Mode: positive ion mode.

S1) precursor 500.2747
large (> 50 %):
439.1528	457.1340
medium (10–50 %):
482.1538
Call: The ion is C23H44NNaO7P+. A better scan would help confirm this. Much of the strong signal is not assigned to this ion. RT 7.1 min.

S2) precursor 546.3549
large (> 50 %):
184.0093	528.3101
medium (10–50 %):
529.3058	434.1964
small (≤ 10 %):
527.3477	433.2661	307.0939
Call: The ion is C28H53NO7P+. A better scan would help confirm this. Much of the strong signal is not assigned to this ion. RT 7.1 min.

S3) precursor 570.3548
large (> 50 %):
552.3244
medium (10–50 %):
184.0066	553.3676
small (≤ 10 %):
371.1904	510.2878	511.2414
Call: The ion is C30H53NO7P+. A better scan would help confirm this. RT 7.1 min.

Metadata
Acquired on: LTQ Velos ETD
This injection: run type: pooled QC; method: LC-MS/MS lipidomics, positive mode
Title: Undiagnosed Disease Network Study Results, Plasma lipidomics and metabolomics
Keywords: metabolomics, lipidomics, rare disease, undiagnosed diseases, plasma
